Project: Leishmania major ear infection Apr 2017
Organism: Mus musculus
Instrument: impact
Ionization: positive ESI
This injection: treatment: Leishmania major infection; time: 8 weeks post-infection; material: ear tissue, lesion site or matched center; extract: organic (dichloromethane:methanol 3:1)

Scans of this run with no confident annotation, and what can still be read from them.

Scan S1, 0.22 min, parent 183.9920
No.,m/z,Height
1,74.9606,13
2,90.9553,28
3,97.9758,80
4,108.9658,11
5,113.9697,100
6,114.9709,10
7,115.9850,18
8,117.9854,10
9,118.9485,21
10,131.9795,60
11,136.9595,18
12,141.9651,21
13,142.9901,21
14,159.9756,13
Reads as inorganic or metal-containing ion.

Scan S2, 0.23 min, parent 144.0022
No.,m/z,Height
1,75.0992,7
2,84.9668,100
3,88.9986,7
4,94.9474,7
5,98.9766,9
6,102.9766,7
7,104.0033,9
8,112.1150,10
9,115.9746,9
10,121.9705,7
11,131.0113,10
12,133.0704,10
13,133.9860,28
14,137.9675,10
Reads as inorganic or metal-containing ion.

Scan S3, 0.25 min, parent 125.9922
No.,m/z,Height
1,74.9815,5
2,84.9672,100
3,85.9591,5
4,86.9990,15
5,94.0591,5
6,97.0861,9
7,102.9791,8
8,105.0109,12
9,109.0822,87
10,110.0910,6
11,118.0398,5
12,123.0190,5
Reads as inorganic or metal-containing ion. This scan alone may not settle the call.

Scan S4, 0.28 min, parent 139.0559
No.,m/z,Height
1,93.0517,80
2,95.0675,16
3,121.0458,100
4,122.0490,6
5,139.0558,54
Losses from the precursor: H2O to 121.0458, CO2 to 95.0675, CH2O2 to 93.0517.

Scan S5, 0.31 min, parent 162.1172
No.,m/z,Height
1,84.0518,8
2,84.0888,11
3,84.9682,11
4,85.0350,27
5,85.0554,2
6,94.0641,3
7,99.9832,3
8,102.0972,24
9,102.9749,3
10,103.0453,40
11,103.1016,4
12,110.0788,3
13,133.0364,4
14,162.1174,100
Losses from the precursor: C3H9N to 103.0453, C2H4O2 to 102.0972.

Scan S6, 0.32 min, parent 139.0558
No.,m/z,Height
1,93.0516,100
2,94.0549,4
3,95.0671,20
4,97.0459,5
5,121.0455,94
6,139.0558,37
Losses from the precursor: H2O to 121.0455, CO2 to 95.0671, CH2O2 to 93.0516.

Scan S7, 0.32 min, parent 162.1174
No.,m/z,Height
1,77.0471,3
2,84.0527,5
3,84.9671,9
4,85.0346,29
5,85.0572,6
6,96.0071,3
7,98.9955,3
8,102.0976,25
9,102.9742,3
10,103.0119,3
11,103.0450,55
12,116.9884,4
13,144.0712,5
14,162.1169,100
Losses from the precursor: C3H9N to 103.0450, C2H4O2 to 102.0976.

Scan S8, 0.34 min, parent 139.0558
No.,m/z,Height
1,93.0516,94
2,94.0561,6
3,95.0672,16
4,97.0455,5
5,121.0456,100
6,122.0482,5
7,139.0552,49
Losses from the precursor: H2O to 121.0456, CO2 to 95.0672, CH2O2 to 93.0516.

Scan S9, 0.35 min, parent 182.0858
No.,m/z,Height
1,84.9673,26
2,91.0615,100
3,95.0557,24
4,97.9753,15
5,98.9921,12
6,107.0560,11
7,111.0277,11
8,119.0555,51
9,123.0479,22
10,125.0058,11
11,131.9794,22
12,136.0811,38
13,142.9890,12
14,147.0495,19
Losses from the precursor: H2O + NH3 to 147.0495, CH2O2 to 136.0811.

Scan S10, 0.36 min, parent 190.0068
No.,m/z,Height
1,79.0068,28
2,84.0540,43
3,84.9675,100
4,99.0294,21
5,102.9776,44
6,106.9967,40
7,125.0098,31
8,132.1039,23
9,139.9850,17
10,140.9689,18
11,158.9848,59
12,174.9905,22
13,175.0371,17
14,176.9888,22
No confident match or formula.

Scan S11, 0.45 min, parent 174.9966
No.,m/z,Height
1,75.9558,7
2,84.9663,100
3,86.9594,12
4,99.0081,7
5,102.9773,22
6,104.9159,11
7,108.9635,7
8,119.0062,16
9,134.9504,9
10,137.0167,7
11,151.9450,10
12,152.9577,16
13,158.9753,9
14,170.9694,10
No confident match or formula.

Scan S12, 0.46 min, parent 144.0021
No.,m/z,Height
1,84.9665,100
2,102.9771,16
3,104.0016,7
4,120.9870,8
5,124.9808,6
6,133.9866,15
Reads as inorganic or metal-containing ion.

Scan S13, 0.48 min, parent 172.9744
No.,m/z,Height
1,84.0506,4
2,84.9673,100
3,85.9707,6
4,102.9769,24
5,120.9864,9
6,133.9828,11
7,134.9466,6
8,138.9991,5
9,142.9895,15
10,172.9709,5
Reads as inorganic or metal-containing ion.

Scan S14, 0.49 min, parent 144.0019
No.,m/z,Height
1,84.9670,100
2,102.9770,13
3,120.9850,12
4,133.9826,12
Reads as inorganic or metal-containing ion.

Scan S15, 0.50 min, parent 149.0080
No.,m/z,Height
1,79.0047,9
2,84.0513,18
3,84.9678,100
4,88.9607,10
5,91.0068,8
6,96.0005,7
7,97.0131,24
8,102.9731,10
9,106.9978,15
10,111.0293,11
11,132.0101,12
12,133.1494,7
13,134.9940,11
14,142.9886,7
Best ion formula, uncertain: C4H5O6+. Some main peaks are unassigned, so the spectrum may be mixed.

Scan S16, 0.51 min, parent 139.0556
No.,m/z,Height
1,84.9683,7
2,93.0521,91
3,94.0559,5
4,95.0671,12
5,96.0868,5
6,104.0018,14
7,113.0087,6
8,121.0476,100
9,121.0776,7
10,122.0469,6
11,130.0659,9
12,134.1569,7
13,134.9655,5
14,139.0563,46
Losses from the precursor: CO2 to 95.0671.

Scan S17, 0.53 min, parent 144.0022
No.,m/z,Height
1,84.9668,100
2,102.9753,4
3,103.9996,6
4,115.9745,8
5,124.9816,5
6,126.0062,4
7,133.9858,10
Reads as inorganic or metal-containing ion.

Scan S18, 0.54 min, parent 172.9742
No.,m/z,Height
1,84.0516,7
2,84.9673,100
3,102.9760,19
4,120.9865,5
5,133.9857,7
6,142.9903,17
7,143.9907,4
Reads as inorganic or metal-containing ion.

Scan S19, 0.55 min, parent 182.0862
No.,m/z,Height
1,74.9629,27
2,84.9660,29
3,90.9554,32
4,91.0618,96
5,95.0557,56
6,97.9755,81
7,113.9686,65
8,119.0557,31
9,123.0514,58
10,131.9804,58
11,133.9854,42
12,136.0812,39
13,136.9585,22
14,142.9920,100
Losses from the precursor: CH2O2 to 136.0812.

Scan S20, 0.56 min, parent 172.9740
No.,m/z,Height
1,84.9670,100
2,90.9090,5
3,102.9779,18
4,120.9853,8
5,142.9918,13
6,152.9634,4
Reads as inorganic or metal-containing ion.

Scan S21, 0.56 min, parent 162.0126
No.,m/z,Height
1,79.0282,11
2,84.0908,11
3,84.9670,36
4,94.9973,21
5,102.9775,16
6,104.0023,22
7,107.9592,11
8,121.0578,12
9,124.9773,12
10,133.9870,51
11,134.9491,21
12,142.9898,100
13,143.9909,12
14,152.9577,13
Unassigned.

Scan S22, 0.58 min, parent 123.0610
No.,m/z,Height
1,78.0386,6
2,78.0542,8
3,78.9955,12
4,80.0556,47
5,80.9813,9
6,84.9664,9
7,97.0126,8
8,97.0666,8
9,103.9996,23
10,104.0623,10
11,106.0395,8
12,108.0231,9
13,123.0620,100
Losses from the precursor: HNCO to 80.0556.

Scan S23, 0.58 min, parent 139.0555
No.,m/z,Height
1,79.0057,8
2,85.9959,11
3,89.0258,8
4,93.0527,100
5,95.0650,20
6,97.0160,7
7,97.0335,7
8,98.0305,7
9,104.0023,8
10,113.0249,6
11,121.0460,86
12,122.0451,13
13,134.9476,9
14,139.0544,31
Losses from the precursor: H2O to 121.0460.

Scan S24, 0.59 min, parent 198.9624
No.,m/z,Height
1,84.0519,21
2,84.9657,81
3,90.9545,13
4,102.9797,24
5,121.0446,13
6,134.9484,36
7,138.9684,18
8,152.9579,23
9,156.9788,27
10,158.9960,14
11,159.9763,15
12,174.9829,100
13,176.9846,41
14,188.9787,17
Losses from the precursor: CH2O2 to 152.9579.

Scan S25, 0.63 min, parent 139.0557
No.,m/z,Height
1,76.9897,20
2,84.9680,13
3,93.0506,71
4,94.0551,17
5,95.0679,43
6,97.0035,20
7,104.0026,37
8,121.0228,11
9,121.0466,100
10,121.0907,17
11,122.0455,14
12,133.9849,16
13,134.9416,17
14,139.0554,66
Losses from the precursor: H2O to 121.0466, CH2O2 to 93.0506.

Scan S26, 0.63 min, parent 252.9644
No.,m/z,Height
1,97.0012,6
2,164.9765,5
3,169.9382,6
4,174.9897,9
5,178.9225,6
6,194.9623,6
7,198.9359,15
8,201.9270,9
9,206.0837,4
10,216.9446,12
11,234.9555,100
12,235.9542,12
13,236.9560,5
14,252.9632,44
Reads as inorganic or metal-containing ion. This scan alone may not settle the call.

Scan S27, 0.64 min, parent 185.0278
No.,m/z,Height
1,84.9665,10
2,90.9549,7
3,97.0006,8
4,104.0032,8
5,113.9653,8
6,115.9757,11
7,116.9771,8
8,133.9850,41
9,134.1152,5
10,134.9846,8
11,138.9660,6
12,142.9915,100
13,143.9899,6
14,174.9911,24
Reads as inorganic or metal-containing ion.

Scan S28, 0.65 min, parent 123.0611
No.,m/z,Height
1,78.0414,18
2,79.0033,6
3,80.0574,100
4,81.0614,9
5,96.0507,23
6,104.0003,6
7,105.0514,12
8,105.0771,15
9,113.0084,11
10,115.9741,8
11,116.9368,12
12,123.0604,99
Losses from the precursor: H2O to 105.0514, HCN to 96.0507.

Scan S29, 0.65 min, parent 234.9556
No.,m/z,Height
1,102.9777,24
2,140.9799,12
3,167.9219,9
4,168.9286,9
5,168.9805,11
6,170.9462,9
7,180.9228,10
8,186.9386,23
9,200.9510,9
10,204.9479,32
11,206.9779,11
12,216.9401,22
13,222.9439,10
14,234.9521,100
Reads as inorganic or metal-containing ion. This scan alone may not settle the call.
